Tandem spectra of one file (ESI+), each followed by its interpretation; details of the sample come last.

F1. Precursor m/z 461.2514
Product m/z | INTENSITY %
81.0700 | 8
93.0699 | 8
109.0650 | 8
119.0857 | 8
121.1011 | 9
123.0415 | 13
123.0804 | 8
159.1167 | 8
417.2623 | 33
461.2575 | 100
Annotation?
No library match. Tentative formulas, best first: C24H38NaO7+ 0.29. Losses from the precursor: CO2 to 417.2623. Fragments with one fitting formula: 159.1167 C12H15+, 121.1011 C9H13+, 119.0857 C9H11+, 109.0650 C7H9O+, 93.0699 C7H9+, 81.0700 C6H9+. Retention time: 8.6 min.

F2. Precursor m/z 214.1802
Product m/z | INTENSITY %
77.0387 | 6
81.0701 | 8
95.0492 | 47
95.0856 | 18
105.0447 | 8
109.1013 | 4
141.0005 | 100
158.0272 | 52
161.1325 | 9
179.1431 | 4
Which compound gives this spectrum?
Ion formula C12H24NO2+; adduct and structure open. Some main peaks are unassigned, so the spectrum may be mixed. Retention time: 8.6 min.

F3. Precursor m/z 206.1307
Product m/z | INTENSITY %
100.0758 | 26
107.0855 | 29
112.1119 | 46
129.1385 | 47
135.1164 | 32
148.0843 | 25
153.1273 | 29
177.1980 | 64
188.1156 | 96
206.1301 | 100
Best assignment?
Tentative composition C10H21ClNO+. This scan alone may not settle the call. Retention time: 8.6 min.

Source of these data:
Source given for the study: environmental samples
Instrument: Q Exactive
Material: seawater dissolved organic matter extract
Setting: dark incubation experiment
Extract: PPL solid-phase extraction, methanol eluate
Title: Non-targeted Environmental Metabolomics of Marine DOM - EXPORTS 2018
